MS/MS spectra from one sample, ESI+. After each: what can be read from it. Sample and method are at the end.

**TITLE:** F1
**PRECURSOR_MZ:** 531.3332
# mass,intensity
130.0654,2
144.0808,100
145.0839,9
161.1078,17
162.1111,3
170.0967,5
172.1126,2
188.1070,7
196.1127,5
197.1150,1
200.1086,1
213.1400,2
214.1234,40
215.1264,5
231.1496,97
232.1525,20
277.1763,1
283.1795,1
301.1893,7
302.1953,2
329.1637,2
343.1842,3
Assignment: Low-mass fragments fit 170.0967 C12H12N+, 161.1078 C10H13N2+, 144.0808 C10H10N+. Formula: undetermined. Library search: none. Retention time: 6.1 min.

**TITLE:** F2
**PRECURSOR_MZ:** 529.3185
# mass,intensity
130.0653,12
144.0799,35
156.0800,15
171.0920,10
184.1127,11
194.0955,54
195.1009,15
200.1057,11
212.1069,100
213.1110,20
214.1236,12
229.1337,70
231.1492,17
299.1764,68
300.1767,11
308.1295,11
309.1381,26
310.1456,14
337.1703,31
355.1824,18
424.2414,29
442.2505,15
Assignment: Low-mass fragments fit 171.0920 C11H11N2+, 130.0653 C9H8N+. Formula: undetermined. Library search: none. Retention time: 6.2 min.

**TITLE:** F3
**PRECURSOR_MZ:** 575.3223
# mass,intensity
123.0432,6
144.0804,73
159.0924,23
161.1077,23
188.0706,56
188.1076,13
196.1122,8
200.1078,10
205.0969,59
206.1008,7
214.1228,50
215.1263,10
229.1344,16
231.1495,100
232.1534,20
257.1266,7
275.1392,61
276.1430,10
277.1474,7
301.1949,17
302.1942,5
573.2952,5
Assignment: Low-mass fragments fit 161.1077 C10H13N2+, 144.0804 C10H10N+. Formula: undetermined. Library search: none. Retention time: 5.7 min.

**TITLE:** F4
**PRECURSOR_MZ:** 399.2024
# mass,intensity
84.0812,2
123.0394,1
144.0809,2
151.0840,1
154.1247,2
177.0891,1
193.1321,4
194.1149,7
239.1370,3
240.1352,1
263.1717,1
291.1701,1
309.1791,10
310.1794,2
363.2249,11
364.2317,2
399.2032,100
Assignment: Neutral losses: HCl to 363.2249. Low-mass fragments fit 144.0809 C10H10N+, 84.0812 C5H10N+. Formula: undetermined. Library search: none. Retention time: 5.4 min.

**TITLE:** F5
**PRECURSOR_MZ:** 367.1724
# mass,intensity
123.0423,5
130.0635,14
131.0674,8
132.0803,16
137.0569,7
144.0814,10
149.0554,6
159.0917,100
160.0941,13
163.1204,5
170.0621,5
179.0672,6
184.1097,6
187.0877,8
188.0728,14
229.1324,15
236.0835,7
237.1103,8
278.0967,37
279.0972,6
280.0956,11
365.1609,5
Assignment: Low-mass fragments fit 159.0917 C10H11N2+, 144.0814 C10H10N+, 132.0803 C9H10N+. Formula: undetermined. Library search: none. Retention time: 6.2 min.

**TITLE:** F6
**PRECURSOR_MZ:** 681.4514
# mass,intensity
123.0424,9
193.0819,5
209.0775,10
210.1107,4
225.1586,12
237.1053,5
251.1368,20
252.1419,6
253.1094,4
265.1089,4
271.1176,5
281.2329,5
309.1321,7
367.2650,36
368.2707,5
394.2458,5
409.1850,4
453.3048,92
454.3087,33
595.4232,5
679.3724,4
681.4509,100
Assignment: Best ion formula, uncertain: C32H62N6NaO8+. Confidence 0.58. Retention time: 7.3 min.
Peaks:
681.4509 = C32H62N6NaO8+ (precursor)
453.3048 = C21H42N4NaO5+
394.2458 = C19H32N5O4+
367.2650 = C14H35N6O5+
281.2329 = C15H29N4O+
271.1176 = C13H19O6+
265.1089 = C15H13N4O+
251.1368 = C11H20N2NaO3+
225.1586 = C10H19N5O+•
210.1107 = C9H17NNaO3+
193.0819 = C6H13N2O5+
123.0424 = C5H8NaO2+

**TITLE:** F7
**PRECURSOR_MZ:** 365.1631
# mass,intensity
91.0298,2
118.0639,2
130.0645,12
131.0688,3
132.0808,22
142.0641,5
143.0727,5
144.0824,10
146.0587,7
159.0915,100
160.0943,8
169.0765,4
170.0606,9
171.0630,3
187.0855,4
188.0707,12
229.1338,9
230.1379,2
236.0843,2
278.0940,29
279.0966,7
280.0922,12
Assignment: C19H26ClN2O3+; most likely C19H25ClN2O3 as [M+H]+. No structure assigned. Class: Carboxylic acids and derivatives. Confidence 0.89. Retention time: 6.2 min.
Peaks:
278.0940 = C15H17ClNO2+ (C4H9NO lost)
229.1338 = C14H17N2O+
188.0707 = C11H10NO2+
170.0606 = C11H8NO+
169.0765 = C11H9N2+
159.0915 = C10H11N2+
132.0808 = C9H10N+
130.0645 = C9H8N+
Ranked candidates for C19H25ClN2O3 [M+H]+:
CC(C)OC(=O)C(Cc1c[nH]c2ccccc12)NC(=O)CCCCCl: 0.37
other: 0.63

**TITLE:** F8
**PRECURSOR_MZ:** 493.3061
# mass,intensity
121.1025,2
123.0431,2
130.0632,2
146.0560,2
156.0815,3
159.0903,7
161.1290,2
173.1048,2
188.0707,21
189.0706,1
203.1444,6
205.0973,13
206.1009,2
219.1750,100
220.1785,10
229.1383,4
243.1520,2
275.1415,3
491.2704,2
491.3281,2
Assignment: Best ion formula, uncertain: C30H41N2O4+. Confidence 0.51. Retention time: 7.1 min.
Peaks:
219.1750 = C15H23O+
205.0973 = C11H13N2O2+
188.0707 = C11H10NO2+

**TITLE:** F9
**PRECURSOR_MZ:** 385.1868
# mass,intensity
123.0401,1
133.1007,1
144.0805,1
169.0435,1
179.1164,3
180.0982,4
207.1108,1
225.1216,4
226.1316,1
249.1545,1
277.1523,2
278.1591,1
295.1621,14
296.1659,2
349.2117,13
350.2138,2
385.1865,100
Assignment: Low-mass fragments fit 144.0805 C10H10N+, 133.1007 C10H13+. Formula: undetermined. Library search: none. Retention time: 5.2 min.

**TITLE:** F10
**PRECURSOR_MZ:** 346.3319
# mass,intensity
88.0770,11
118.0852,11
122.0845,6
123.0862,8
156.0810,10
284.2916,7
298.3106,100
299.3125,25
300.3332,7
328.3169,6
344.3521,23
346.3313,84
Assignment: Formula candidates: C20H44NO3+ 0.18. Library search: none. Retention time: 6.7 min.

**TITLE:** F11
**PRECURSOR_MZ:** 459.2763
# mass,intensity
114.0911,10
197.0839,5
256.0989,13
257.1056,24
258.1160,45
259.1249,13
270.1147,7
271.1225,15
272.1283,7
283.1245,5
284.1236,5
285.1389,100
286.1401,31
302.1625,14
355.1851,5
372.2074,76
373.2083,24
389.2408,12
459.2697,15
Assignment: C28H35N4O2+; most likely C28H34N4O2 as [M+H]+. No structure assigned. Confidence 0.81. Retention time: 6.8 min.
Peaks:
372.2074 = C24H26N3O+ (C4H9NO lost)
285.1389 = C20H17N2+
271.1225 = C19H15N2+
258.1160 = C18H14N2+•
256.0989 = C18H12N2+•
114.0911 = C6H12NO+

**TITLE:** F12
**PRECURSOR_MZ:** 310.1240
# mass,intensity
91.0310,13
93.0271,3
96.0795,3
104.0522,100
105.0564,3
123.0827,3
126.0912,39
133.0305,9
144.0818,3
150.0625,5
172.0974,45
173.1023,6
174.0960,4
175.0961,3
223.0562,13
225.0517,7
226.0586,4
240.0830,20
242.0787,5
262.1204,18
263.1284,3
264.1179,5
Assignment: Neutral losses: CH4S to 262.1204. Low-mass fragments fit 172.0974 C8H14NO3+, 126.0912 C7H12NO+. Formula: undetermined. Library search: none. Retention time: 5.8 min.

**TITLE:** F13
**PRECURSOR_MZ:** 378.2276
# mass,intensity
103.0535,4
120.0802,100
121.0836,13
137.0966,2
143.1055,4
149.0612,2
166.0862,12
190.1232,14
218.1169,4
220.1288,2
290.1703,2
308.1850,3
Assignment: C21H32NO5+; most likely C21H31NO5 as [M+H]+. No structure assigned. Class: Carboxylic acids and derivatives. Confidence 0.78. Retention time: 6.6 min.
Peaks:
218.1169 = C13H16NO2+
190.1232 = C12H16NO+
166.0862 = C9H12NO2+
120.0802 = C8H10N+
Ranked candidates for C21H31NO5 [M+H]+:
O=C(O)CCCCCCCCCCC(=O)NC(Cc1ccccc1)C(=O)O (in silico): 0.17
other: 0.83

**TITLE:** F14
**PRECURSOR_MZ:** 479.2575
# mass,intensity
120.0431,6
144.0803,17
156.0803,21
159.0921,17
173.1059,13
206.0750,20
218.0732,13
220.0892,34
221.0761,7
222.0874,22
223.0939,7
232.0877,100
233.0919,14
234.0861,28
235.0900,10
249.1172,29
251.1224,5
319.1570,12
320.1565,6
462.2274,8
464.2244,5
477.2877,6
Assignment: Low-mass fragments fit 159.0921 C10H11N2+, 156.0803 C11H10N+, 144.0803 C10H10N+. Formula: undetermined. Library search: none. Retention time: 5.4 min.

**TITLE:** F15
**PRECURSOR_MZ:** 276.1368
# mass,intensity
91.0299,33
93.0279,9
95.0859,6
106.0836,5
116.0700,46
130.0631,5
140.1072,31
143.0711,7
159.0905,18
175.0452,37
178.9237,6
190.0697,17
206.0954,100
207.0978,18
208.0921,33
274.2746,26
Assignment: Low-mass fragments fit 140.1072 C8H14NO+, 116.0700 C5H10NO2+, 95.0859 C7H11+. Formula: undetermined. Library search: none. Retention time: 5.6 min.

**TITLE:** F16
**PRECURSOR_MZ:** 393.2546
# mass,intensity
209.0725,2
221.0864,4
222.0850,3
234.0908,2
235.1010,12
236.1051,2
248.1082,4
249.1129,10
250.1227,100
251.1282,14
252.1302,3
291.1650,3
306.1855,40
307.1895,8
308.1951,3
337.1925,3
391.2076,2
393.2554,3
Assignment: Formula candidates: C25H33N2O2+ 0.17. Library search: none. Retention time: 7.9 min.

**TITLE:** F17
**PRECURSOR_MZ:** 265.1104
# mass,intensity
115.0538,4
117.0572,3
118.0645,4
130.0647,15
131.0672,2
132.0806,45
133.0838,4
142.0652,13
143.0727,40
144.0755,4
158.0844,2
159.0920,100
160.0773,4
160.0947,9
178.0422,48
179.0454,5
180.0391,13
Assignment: Formula candidates: C14H18ClN2O+ 0.79; C13H18N2O2P+ 0.18. Top candidate: [M+H]+ of C14H17ClN2O. If C14H18ClN2O+: fragment formulas: 178.0422 C10H9ClN+, 159.0920 C10H11N2+, 142.0652 C10H8N+, 132.0806 C9H10N+, 130.0647 C9H8N+, 118.0645 C8H8N+. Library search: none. Retention time: 5.4 min.

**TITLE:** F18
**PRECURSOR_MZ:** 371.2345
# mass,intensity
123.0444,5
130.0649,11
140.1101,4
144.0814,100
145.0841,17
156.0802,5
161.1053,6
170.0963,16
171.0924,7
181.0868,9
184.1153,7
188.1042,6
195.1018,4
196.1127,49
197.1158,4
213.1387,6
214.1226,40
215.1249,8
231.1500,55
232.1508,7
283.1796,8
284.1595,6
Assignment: Low-mass fragments fit 170.0963 C12H12N+, 156.0802 C11H10N+, 130.0649 C9H8N+. Formula: undetermined. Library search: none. Retention time: 5.8 min.

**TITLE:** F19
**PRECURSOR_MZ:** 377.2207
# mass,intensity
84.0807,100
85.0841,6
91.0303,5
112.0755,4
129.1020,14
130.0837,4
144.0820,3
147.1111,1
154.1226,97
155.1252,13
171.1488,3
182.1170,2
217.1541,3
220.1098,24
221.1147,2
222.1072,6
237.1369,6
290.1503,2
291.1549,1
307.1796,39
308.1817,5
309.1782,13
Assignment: Low-mass fragments fit 154.1226 C9H16NO+, 129.1020 C6H13N2O+, 84.0807 C5H10N+. Formula: undetermined. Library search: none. Retention time: 5.4 min.

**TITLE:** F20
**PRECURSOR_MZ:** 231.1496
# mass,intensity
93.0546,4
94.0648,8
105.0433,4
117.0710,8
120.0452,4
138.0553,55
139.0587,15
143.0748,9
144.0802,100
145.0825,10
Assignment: Best ion formula, uncertain: C14H19N2O+. This spectrum alone may not be enough to confirm it. Confidence 0.76. Retention time: 5.7 min.
Peaks:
144.0802 = C10H10N+ (C4H9NO lost)
94.0648 = C6H8N+
Ranked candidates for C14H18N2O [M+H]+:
N-[2-(1H-indol-3-yl)ethyl]-2-methylpropanamide, CC(C)C(=O)NCCc1c[nH]c2ccccc12: 0.05
tryptamine-C4:0, CCCC(=O)NCCc1c[nH]c2ccccc12: 0.05
other: 0.90

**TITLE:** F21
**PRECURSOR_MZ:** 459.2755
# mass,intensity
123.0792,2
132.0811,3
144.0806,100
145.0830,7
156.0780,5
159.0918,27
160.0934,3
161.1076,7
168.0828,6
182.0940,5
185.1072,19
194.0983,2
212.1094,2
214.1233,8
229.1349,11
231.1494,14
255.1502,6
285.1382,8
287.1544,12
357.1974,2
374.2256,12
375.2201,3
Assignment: C28H35N4O2+; most likely C28H34N4O2 as [M+H]+. No structure assigned. Confidence 0.76. Retention time: 6.1 min.
Peaks:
287.1544 = C20H19N2+
285.1382 = C20H17N2+
231.1494 = C14H19N2O+
214.1233 = C14H16NO+
185.1072 = C12H13N2+
161.1076 = C10H13N2+
159.0918 = C10H11N2+
144.0806 = C10H10N+

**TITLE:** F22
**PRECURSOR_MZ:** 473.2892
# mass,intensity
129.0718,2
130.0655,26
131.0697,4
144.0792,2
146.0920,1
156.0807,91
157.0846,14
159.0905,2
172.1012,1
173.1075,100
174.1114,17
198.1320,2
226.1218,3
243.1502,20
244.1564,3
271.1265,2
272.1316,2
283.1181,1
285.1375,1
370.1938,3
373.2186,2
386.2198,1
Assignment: Low-mass fragments fit 173.1075 C11H13N2+, 156.0807 C11H10N+, 130.0655 C9H8N+. Formula: undetermined. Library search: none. Retention time: 6.6 min.

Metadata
Instrument: maXis
Run type: standard
Material: synthetic N-acyl amide mixture from C4:0 fatty acid
Method: LC-MS/MS positive mode, maXis Q-ToF
Study: Synthetic mixtures of acyl amides
Repository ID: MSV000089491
